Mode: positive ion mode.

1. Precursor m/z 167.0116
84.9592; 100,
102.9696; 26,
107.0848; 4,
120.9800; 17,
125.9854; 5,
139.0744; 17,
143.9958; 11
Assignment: Reads as inorganic or metal-containing ion. Retention time: 5.7 min.

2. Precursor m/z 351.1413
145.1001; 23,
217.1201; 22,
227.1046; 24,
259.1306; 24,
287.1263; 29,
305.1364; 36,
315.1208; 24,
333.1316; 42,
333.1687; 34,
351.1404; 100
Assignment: C18H23O7+; most likely C18H22O7 as [M+H]+. No structure assigned. Retention time: 5.2 min.
Chance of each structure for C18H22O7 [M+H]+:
  CC1C(=O)OC2CC34C5CC(C(C)(C)C)C3C(=O)OC4(C(=O)O5)C21O: 6%
  CCc1oc(=O)cc2c1CC1OC(=O)C3(C)C(O)C(O)C(O)C2(C)C13: 5%
  not listed: 89%
Annotated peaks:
  351.1404 C18H23O7+ precursor
  333.1316 C18H21O6+ (loss of H2O)
  315.1208 C18H19O5+ (loss of 2 H2O)
  305.1364 C17H21O5+ (loss of CH2O2)
  287.1263 C17H19O4+ (loss of CH2O2 + H2O)
  259.1306 C16H19O3+ (loss of C2H4O4)
  227.1046 C15H15O2+
  217.1201 C14H17O2+
  145.1001 C11H13+

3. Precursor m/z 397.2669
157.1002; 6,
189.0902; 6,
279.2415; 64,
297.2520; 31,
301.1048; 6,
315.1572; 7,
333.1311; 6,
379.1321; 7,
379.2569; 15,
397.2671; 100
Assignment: C21H37N2O5+; most likely C21H36N2O5 as [M+H]+. No structure assigned. This scan alone may not settle the call. Retention time: 5.2 min.
Annotated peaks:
  397.2671 C21H37N2O5+ precursor
  379.2569 C21H35N2O4+ (loss of H2O)
  297.2520 C17H33N2O2+
  279.2415 C17H31N2O+
  189.0902 C12H13O2+
  157.1002 C12H13+

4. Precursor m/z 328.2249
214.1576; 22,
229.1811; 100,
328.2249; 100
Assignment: Tentative composition C21H30NO2+. Retention time: 5.0 min.
Annotated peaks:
  328.2249 C21H30NO2+ precursor
  229.1811 C16H23N+•
  214.1576 C15H20N+

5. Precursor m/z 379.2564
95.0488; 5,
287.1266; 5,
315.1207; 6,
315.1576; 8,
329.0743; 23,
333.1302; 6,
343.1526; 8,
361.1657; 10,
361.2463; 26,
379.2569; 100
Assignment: Tentative composition C21H35N2O4+. Another ion of the same compound would help confirm this. Retention time: 5.3 min.

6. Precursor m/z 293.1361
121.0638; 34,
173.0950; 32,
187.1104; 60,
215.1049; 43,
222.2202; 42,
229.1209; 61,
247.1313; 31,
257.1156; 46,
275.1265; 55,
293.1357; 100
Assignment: Precursor loses H2O to 275.1265, 2 H2O to 257.1156, CH2O2 to 247.1313, CH2O2 + H2O to 229.1209. Low-mass fragments fit 121.0638 C8H9O+. Retention time: 5.1 min.

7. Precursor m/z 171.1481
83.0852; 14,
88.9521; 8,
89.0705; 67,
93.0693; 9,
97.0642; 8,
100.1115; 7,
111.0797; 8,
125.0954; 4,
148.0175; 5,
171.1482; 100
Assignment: C9H19N2O+; most likely C9H18N2O as [M+H]+. No structure assigned. Retention time: 5.4 min.
Chance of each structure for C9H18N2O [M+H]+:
  2-amino-N-cyclohexylpropanamide, CC(N)C(=O)NC1CCCCC1: 7%
  2-(methylamino)-N-(1-methylcyclopentyl)acetamide, CNCC(=O)NC1(C)CCCC1: 4%
  1-Cyclohexyl-3-ethylurea, CCNC(=O)NC1CCCCC1: 4%
  not listed: 85%
Annotated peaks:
  171.1482 C9H19N2O+ precursor
  125.0954 C8H13O+ (loss of CH6N2)
  111.0797 C7H11O+ (loss of C2H8N2)
  100.1115 C6H14N+ (loss of C3H5NO)
  97.0642 C6H9O+ (loss of C3H10N2)
  93.0693 C7H9+ (loss of C2H10N2O)
  89.0705 C3H9N2O+ (loss of C6H10)
  83.0852 C6H11+ (loss of C3H8N2O)

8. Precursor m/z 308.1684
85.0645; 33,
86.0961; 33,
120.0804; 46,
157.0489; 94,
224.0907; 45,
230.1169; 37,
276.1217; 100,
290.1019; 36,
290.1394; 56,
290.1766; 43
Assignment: Low-mass fragments fit 120.0804 C8H10N+, 86.0961 C5H12N+, 85.0645 C5H9O+. Often a marker: 120.0804 (phenylalanine immonium), 86.0961 (leucine or isoleucine immonium); isomers are possible. Retention time: 5.5 min.

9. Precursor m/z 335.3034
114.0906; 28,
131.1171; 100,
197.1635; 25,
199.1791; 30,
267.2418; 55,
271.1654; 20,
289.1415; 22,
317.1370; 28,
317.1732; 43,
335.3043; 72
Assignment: C21H39N2O+; most likely C21H38N2O as [M+H]+. No structure assigned. This scan alone may not settle the call. Retention time: 5.8 min.
Chance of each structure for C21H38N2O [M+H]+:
  CC(=O)NCCCCN(CC=C(C)C)CC=C(C)CCC=C(C)C (in silico): 13%
  not listed: 87%
Annotated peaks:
  335.3043 C21H39N2O+ precursor
  267.2418 C16H31N2O+ (loss of C5H8)
  199.1791 C11H23N2O+
  197.1635 C11H21N2O+
  131.1171 C6H15N2O+
  114.0906 C6H12NO+

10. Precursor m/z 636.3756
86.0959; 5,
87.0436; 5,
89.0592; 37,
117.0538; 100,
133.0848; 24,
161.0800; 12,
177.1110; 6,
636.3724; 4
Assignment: Likely COC(=O)COCCOCCOCCOCCOCCOCCOCCOCCOCCOCCOCCOCCO (C27H54O15, [M+NH4]+). Retention time: 5.1 min.
Chance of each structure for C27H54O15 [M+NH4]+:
  COC(=O)COCCOCCOCCOCCOCCOCCOCCOCCOCCOCCOCCOCCO: 73%
  O=C(O)CCOCCOCCOCCOCCOCCOCCOCCOCCOCCOCCOCCOCCO: 6%
  not listed: 21%
Annotated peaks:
  636.3724 C27H58NO15+ precursor
  177.1110 C8H17O4+ from *CCOCCOCCOCCO
  161.0800 C7H13O4+
  133.0848 C6H13O3+ from *CCOCCOCCO
  117.0538 C5H9O3+
  89.0592 C4H9O2+ from *CCOCCO
  87.0436 C4H7O2+

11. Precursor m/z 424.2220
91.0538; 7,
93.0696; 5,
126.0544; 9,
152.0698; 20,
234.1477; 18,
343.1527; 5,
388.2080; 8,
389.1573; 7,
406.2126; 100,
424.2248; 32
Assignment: C23H35ClNO4+; most likely C23H34ClNO4 as [M+H]+. No structure assigned. This scan alone may not settle the call. Retention time: 5.4 min.
Annotated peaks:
  424.2248 C23H35ClNO4+ precursor
  406.2126 C23H33ClNO3+ (loss of H2O)
  234.1477 C14H20NO2+
  152.0698 C8H10NO2+
  126.0544 C6H8NO2+
  93.0696 C7H9+
  91.0538 C7H7+

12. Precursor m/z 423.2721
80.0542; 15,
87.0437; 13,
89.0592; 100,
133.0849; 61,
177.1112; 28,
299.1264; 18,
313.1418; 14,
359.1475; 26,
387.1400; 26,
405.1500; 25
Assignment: Low-mass fragments fit 133.0849 C6H13O3+, 89.0592 C4H9O2+, 87.0437 C4H7O2+. Often a marker: 133.0849 (polyethylene glycol unit), 89.0592 (polyethylene glycol unit); isomers are possible. Retention time: 5.1 min.

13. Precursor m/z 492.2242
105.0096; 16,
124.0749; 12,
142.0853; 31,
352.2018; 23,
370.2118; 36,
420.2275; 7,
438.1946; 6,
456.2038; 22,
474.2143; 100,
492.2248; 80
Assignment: Precursor loses H2O to 474.2143, 2 H2O to 456.2038. Low-mass fragments fit 142.0853 C7H12NO2+, 124.0749 C7H10NO+. Formula candidates: C24H40Cl2NO5+ (score 0.11, explains 100%). Retention time: 5.7 min.

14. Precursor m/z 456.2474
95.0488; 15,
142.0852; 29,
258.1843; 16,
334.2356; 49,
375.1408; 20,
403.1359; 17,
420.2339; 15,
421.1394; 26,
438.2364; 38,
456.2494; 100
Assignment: Precursor loses H2O to 438.2364. Formula candidates: C23H39NO6P+ (score 0.70, explains 61%); C25H34N3O5+ (score 0.10, explains 53%). Top candidate: [M+H]+ of C23H38NO6P. Under C23H39NO6P+: assigned ions: 438.2364 C23H37NO5P+, 334.2356 C20H32NO3+, 258.1843 C17H24NO+, 142.0852 C7H12NO2+, 95.0488 C6H7O+. Retention time: 5.1 min.

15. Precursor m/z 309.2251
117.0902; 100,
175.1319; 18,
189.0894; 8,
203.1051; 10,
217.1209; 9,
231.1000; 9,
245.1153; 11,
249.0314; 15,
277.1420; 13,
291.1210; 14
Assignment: Tentatively PPG (5), CC(O)COC(C)COC(C)COC(C)COC(C)CO or a related isomer (C15H32O6, [M+H]+). Retention time: 5.2 min.
Annotated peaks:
  175.1319 C9H19O3+
  117.0902 C6H13O2+

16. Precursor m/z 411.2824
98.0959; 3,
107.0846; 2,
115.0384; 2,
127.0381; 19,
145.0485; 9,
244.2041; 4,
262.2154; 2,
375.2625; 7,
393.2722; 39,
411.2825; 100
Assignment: C22H39N2O5+; most likely C22H38N2O5 as [M+H]+. No structure assigned. Retention time: 5.6 min.
Annotated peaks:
  411.2825 C22H39N2O5+ precursor
  393.2722 C22H37N2O4+ (loss of H2O)
  375.2625 C22H35N2O3+ (loss of 2 H2O)
  262.2154 C17H28NO+
  244.2041 C17H26N+
  145.0485 C6H9O4+
  127.0381 C6H7O3+
  115.0384 C5H7O3+
  107.0846 C8H11+
  98.0959 C6H12N+

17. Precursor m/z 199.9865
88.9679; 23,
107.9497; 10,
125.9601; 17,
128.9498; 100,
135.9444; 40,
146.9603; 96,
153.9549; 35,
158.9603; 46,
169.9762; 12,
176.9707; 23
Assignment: Reads as inorganic or metal-containing ion. Retention time: 5.1 min.

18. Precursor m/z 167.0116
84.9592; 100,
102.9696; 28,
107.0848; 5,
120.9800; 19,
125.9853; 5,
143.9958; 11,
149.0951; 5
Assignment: Reads as inorganic or metal-containing ion. Retention time: 5.3 min.

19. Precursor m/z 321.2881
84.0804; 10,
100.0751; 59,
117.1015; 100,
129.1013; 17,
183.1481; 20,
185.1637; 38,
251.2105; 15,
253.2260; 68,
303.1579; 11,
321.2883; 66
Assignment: Tentative composition C20H37N2O+. This scan alone may not settle the call. Retention time: 5.4 min.
Annotated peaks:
  321.2883 C20H37N2O+ precursor
  253.2260 C15H29N2O+ (loss of C5H8)
  251.2105 C15H27N2O+ (loss of C5H10)
  185.1637 C10H21N2O+
  183.1481 C10H19N2O+
  129.1013 C6H13N2O+
  117.1015 C5H13N2O+
  100.0751 C5H10NO+
  84.0804 C5H10N+

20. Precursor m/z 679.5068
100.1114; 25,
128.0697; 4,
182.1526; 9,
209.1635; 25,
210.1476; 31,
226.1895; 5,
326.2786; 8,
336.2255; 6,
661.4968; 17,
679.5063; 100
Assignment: Tentatively O=C1CCCCC(=O)NCCCCCCNC(=O)CCCCC(=O)NCCCCCCNC(=O)CCCCC(=O)NCCCCCCN1 or a related isomer (C36H66N6O6, [M+H]+). Retention time: 5.3 min.
Chance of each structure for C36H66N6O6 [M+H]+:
  O=C1CCCCC(=O)NCCCCCCNC(=O)CCCCC(=O)NCCCCCCNC(=O)CCCCC(=O)NCCCCCCN1: 35%
  not listed: 65%
Annotated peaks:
  679.5063 C36H67N6O6+ precursor
  661.4968 C36H65N6O5+ (loss of H2O)
  336.2255 C18H30N3O3+
  326.2786 C18H36N3O2+
  226.1895 C12H24N3O+
  210.1476 C12H20NO2+
  209.1635 C12H21N2O+
  182.1526 C11H20NO+
  128.0697 C6H10NO2+
  100.1114 C6H14N+

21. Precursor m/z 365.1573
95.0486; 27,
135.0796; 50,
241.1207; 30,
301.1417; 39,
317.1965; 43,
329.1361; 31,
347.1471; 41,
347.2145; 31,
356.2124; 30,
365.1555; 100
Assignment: C19H25O7+; most likely C19H24O7 as [M+H]+. No structure assigned. Retention time: 5.2 min.
Annotated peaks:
  365.1555 C19H25O7+ precursor
  347.1471 C19H23O6+ (loss of H2O)
  329.1361 C19H21O5+ (loss of 2 H2O)
  301.1417 C18H21O4+ (loss of CH2O2 + H2O)
  241.1207 C16H17O2+
  135.0796 C9H11O+
  95.0486 C6H7O+

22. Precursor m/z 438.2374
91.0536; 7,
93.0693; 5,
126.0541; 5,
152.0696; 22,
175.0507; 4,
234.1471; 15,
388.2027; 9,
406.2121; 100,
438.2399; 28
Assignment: Precursor loses CH4O to 406.2121. Low-mass fragments fit 152.0696 C8H10NO2+, 93.0693 C7H9+, 91.0536 C7H7+. Formula candidates: C23H37NO5P+ (score 0.21, explains 91%). Retention time: 5.7 min.

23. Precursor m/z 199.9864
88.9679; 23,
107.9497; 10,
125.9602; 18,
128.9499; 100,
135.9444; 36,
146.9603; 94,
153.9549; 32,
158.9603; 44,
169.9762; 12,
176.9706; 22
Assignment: Reads as inorganic or metal-containing ion. Retention time: 5.6 min.

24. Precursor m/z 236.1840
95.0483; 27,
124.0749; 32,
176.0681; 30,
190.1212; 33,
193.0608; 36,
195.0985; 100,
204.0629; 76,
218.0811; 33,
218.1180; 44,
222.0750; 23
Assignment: No confident match or formula. Retention time: 5.2 min.

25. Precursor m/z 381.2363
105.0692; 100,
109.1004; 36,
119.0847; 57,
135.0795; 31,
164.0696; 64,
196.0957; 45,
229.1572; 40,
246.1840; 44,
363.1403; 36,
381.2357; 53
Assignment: Low-mass fragments fit 135.0795 C9H11O+, 119.0847 C9H11+, 109.1004 C8H13+, 105.0692 C8H9+. Formula candidates: C20H33N2O5+ (score 0.21, explains 70%). Retention time: 5.2 min.

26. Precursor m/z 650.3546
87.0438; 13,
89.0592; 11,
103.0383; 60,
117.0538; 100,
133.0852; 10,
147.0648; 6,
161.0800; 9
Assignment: Tentatively COC(=O)COCCOCCOCCOCCOCCOCCOCCOCCOCCOCCOCCOCC(=O)O (C27H52O16, [M+NH4]+). Retention time: 5.2 min.
Chance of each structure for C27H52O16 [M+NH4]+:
  COC(=O)COCCOCCOCCOCCOCCOCCOCCOCCOCCOCCOCCOCC(=O)O: 70%
  not listed: 30%
Annotated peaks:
  161.0800 C7H13O4+
  147.0648 C6H11O4+
  133.0852 C6H13O3+
  117.0538 C5H9O3+
  103.0383 C4H7O3+
  89.0592 C4H9O2+
  87.0438 C4H7O2+

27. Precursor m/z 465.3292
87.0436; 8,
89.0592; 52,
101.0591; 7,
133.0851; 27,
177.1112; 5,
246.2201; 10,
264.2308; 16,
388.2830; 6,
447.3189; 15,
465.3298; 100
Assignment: Tentative composition C26H45N2O5+. Retention time: 5.0 min.
Annotated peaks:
  465.3298 C26H45N2O5+ precursor
  447.3189 C26H43N2O4+ (loss of H2O)
  388.2830 C24H38NO3+ (loss of C2H7NO2)
  264.2308 C17H30NO+
  246.2201 C17H28N+
  101.0591 C5H9O2+
  87.0436 C4H7O2+

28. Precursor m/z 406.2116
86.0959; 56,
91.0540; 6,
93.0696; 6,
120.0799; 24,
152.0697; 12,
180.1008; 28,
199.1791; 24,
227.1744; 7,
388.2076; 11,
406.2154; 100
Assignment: Low-mass fragments fit 152.0697 C8H10NO2+, 120.0799 C8H10N+, 93.0696 C7H9+, 91.0540 C7H7+, 86.0959 C5H12N+. Often a marker: 120.0799 (phenylalanine immonium), 86.0959 (leucine or isoleucine immonium); isomers are possible. Retention time: 5.6 min.

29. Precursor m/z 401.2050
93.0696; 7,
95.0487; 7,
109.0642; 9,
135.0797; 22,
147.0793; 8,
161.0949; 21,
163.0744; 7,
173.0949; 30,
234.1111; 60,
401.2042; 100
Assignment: Tentative composition C22H29N2O5+. Retention time: 5.4 min.
Annotated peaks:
  401.2042 C22H29N2O5+ precursor
  234.1111 C13H16NO3+
  173.0949 C12H13O+
  163.0744 C10H11O2+
  161.0949 C11H13O+
  147.0793 C10H11O+
  135.0797 C9H11O+
  109.0642 C7H9O+
  95.0487 C6H7O+
  93.0696 C7H9+

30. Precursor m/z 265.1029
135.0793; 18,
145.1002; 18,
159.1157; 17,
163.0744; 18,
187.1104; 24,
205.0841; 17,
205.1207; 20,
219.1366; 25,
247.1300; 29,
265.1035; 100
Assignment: C12H18NaO5+; most likely C12H18O5 as [M+Na]+. No structure assigned. Retention time: 5.6 min.
Annotated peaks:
  265.1035 C12H18NaO5+ precursor
  205.0841 C12H13O3+ (loss of H5NaO2)
  163.0744 C10H11O2+
  145.1002 C11H13+
  135.0793 C9H11O+

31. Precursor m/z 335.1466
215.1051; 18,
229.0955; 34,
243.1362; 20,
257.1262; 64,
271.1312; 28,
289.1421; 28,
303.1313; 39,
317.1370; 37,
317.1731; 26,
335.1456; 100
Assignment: Tentative composition C18H23O6+. Retention time: 5.7 min.
Annotated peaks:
  335.1456 C18H23O6+ precursor
  317.1370 C18H21O5+ (loss of H2O)
  289.1421 C17H21O4+ (loss of CH2O2)
  271.1312 C17H19O3+ (loss of CH2O2 + H2O)
  243.1362 C16H19O2+ (loss of C2H4O4)
  215.1051 C14H15O2+

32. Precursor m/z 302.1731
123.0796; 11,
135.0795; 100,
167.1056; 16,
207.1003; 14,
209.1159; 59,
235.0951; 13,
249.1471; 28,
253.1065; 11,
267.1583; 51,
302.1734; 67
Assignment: C18H24NO3+; most likely C18H20O3 as [M+NH4]+. No structure assigned. Retention time: 5.1 min.
Annotated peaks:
  302.1734 C18H24NO3+ precursor
  249.1471 C15H21O3+ (loss of C3H3N)
  209.1159 C12H17O3+ (loss of C6H7N)
  207.1003 C12H15O3+ (loss of C6H9N)
  167.1056 C10H15O2+
  135.0795 C9H11O+
  123.0796 C8H11O+

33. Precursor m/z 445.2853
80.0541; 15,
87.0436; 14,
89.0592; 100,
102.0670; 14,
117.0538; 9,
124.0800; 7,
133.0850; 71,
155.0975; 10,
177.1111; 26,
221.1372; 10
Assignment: Low-mass fragments fit 133.0850 C6H13O3+, 117.0538 C5H9O3+, 89.0592 C4H9O2+, 87.0436 C4H7O2+. Often a marker: 133.0850 (polyethylene glycol unit), 89.0592 (polyethylene glycol unit); isomers are possible. Retention time: 5.1 min.

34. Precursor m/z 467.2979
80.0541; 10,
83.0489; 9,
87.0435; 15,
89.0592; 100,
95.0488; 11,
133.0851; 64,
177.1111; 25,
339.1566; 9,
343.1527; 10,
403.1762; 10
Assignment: Tentative composition C26H43O7+. Retention time: 5.2 min.
Annotated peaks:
  95.0488 C6H7O+
  87.0435 C4H7O2+
  83.0489 C5H7O+

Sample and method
Source given for the study: environmental samples
MS platform: Q Exactive
Setting: BEAST 2018 mesocosm experiment
Material: seawater dissolved organic matter
Extract: PPL solid-phase extraction
Bloom: 3
Dataset: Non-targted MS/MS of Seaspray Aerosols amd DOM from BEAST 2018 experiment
Keywords: DOM, Seaspray, Aerosol
